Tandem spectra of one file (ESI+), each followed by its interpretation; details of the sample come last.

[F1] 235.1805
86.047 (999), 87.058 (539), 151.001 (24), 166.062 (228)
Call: Ion formula probably C14H23N2O+. (p = 0.62). RT = 4.2 min Collision energy 35.

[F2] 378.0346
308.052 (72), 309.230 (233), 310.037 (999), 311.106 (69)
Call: Likely inorganic or metal-containing ion. This scan alone may not settle the call. (p = 0.78). RT = 4.2 min Collision energy 35.

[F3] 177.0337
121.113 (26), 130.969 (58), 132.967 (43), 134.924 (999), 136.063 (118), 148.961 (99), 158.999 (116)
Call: Likely inorganic or metal-containing ion. This scan alone may not settle the call. (p = 0.78). RT = 4.3 min Collision energy 35.

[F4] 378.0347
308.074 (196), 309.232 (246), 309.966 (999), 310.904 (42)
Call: Likely inorganic or metal-containing ion. (p = 0.80). RT = 4.3 min Collision energy 35.

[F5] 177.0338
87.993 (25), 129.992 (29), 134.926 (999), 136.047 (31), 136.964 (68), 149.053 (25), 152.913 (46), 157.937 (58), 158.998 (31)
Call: Likely inorganic or metal-containing ion. This scan alone may not settle the call. (p = 0.78). RT = 4.3 min Collision energy 35.

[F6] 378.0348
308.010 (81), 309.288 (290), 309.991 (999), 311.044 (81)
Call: Likely inorganic or metal-containing ion. This scan alone may not settle the call. (p = 0.78). RT = 4.3 min Collision energy 35.

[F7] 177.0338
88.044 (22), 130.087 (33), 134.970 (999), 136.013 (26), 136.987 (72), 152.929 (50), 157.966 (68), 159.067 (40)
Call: Likely inorganic or metal-containing ion. This scan alone may not settle the call. (p = 0.78). RT = 4.3 min Collision energy 35.

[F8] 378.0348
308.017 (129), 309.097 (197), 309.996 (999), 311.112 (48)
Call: Likely inorganic or metal-containing ion. This scan alone may not settle the call. (p = 0.78). RT = 4.3 min Collision energy 35.

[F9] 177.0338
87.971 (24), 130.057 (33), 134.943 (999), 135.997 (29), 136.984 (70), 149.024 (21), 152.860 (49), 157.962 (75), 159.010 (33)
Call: Likely inorganic or metal-containing ion. This scan alone may not settle the call. (p = 0.78). RT = 4.4 min Collision energy 35.

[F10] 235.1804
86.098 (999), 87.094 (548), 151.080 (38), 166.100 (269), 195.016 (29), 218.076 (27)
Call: Ion formula probably C14H23N2O+. (p = 0.65). RT = 4.4 min Collision energy 35.
Fragment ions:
86.098 = C5H12N+

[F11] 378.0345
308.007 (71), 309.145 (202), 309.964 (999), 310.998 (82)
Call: Likely inorganic or metal-containing ion. This scan alone may not settle the call. (p = 0.78). RT = 4.4 min Collision energy 35.

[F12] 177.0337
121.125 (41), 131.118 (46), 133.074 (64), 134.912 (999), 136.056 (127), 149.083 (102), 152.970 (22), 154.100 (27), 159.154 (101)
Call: Likely inorganic or metal-containing ion. This scan alone may not settle the call. (p = 0.78). RT = 4.4 min Collision energy 35.

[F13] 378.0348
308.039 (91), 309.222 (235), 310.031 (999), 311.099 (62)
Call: Likely inorganic or metal-containing ion. This scan alone may not settle the call. (p = 0.78). RT = 4.4 min Collision energy 35.

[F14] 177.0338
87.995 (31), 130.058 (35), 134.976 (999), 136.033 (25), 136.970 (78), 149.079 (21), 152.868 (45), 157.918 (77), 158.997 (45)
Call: Likely inorganic or metal-containing ion. This scan alone may not settle the call. (p = 0.78). RT = 4.4 min Collision energy 35.

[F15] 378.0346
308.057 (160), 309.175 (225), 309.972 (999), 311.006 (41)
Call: Likely inorganic or metal-containing ion. This scan alone may not settle the call. (p = 0.78). RT = 4.4 min Collision energy 35.

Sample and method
Listed for the study as a whole: Jatropha curcas, blank sample
Instrument: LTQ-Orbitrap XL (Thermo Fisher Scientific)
Sample: tissue: fruit; dev stage: stage 3; organism: Jatropha curcas
Title: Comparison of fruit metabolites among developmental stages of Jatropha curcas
